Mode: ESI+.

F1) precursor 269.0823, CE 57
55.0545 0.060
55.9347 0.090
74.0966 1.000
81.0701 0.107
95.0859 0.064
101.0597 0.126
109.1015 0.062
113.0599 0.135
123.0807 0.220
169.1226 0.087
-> Small ions: 113.0599 C6H9O2+, 101.0597 C5H9O2+, 81.0701 C6H9+, 74.0966 C4H12N+, 55.0545 C4H7+. No confident formula. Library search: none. tR 63 s.

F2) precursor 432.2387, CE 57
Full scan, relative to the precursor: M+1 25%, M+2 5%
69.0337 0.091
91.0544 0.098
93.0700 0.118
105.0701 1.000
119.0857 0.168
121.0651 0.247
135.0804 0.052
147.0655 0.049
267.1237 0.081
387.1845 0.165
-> Best ion formula, uncertain: C24H34NO6+. Confidence 0.85. tR 65 s.
Peaks: m/z 69.0337 C4H5O+; m/z 91.0544 C7H7+; m/z 93.0700 C7H9+; m/z 105.0701 C8H9+; m/z 119.0857 C9H11+; m/z 121.0651 C8H9O+; m/z 135.0804 C9H11O+; m/z 147.0655 C6H11O4+; m/z 267.1237 C14H19O5+

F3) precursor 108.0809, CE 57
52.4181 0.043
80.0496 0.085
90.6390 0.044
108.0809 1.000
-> The ion is C7H10N+. A better scan would help confirm this. tR 75 s.

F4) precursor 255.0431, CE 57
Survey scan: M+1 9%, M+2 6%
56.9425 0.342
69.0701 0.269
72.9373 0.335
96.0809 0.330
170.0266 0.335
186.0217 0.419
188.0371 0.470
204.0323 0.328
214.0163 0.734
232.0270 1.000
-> Small ions: 96.0809 C6H10N+, 69.0701 C5H9+. No confident formula. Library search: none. tR 75 s.

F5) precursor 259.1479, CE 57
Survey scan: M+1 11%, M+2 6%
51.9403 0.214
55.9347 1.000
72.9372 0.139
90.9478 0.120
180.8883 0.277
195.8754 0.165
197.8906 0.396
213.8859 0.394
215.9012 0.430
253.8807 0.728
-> Reads as inorganic or metal-containing ion. Confidence 0.80. tR 92 s.

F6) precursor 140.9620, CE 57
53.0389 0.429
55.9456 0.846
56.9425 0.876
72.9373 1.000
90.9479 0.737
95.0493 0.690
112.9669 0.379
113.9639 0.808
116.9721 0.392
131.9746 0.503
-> Reads as inorganic or metal-containing ion. Confidence 0.80. The spectrum may be mixed. tR 114 s.

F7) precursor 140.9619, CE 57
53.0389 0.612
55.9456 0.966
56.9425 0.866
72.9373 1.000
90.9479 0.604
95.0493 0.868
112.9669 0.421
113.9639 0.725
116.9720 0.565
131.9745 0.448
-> Reads as inorganic or metal-containing ion. Confidence 0.80. The spectrum may be mixed. tR 136 s.

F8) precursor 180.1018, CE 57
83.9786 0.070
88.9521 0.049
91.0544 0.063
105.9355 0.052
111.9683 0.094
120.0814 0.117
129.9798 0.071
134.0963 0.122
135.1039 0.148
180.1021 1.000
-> Best ion formula, uncertain: C10H14NO2+. Confidence 0.82. The spectrum may be mixed. tR 390 s.
Peaks: m/z 91.0544 C7H7+; m/z 120.0814 C8H10N+; m/z 134.0963 C9H12N+; m/z 135.1039 C9H13N+•; m/z 180.1021 precursor

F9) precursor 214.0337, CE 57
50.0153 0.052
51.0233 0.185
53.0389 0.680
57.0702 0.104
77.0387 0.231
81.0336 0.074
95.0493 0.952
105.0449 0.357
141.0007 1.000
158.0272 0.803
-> Small ions: 81.0336 C5H5O+, 53.0389 C4H5+, 51.0233 C4H3+. Formula candidates: C9H9FNO2S+, score 0.38. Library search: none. The spectrum may be mixed. tR 396 s.

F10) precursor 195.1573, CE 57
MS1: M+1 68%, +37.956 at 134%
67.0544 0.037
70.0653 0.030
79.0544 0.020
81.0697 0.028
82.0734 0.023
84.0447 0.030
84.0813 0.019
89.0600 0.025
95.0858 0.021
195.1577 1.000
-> Ion C12H20NO+, likely [M+H]+ of C12H19NO; structure open. What was isolated is the M+1 isotope of that ion. Confidence 0.75. tR 396 s.

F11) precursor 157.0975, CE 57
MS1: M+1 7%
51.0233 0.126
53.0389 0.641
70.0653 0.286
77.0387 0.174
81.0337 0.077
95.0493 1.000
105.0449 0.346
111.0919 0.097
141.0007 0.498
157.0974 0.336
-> Ion C7H13N2O2+, likely [M+H]+ of C7H12N2O2; structure open. Confidence 0.87. tR 444 s.
Peaks: m/z 51.0233 C4H3+; m/z 53.0389 C4H5+; m/z 70.0653 C4H8N+; m/z 77.0387 C6H5+; m/z 81.0337 C5H5O+; m/z 95.0493 C6H7O+; m/z 105.0449 C6H5N2+; m/z 111.0919 C6H11N2+; m/z 157.0974 precursor

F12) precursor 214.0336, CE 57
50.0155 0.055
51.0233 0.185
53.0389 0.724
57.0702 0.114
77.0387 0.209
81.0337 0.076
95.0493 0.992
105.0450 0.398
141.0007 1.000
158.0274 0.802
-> Small ions: 81.0337 C5H5O+, 53.0389 C4H5+, 51.0233 C4H3+. Formula candidates: C9H9FNO2S+, score 0.46. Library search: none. The spectrum may be mixed. tR 506 s.

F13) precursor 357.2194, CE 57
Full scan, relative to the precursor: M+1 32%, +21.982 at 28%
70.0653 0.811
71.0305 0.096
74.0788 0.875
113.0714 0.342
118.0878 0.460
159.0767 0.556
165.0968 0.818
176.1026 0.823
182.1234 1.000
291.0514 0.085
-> Small ions: 159.0767 C6H11N2O3+, 113.0714 C5H9N2O+, 70.0653 C4H8N+. Often a marker: 70.0653 (proline immonium); isomers are possible. No confident formula. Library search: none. tR 528 s.

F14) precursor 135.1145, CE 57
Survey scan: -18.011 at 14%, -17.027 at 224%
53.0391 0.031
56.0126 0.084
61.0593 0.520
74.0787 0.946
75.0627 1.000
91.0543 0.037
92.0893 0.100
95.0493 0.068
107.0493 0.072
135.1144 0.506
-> No confident formula. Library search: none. tR 568 s.

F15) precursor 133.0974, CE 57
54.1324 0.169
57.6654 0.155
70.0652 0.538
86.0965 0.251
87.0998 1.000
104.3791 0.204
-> The ion is C5H13N2O2+. Much of the strong signal is not assigned to this ion. The spectrum may be mixed. tR 592 s.

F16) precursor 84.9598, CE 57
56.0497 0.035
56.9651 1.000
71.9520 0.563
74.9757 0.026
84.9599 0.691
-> Reads as inorganic or metal-containing ion. A better scan would help confirm this. Confidence 0.78. tR 630 s.

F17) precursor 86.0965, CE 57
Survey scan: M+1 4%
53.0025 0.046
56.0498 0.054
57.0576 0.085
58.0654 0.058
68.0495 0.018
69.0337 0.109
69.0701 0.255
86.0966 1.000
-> Ion C5H12N+, likely [M+H]+ of C5H11N; structure open. Confidence 0.80. tR 632 s.
Peaks: m/z 56.0498 C3H6N+; m/z 58.0654 C3H8N+; m/z 69.0701 C5H9+; m/z 86.0966 precursor
Possible structures for C5H11N [M+H]+ (probability): pentan-2-imine, CCCC(C)=N (7%); Piperidine, C1CCNCC1 (7%); other (86%)

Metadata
Source given for the study: Eggerthella lenta
Acquired on: Thermo Q Exactive HF hybrid Orbitrap
Sample metadata: strain: c; arg group: HR; time point: TP4
Project: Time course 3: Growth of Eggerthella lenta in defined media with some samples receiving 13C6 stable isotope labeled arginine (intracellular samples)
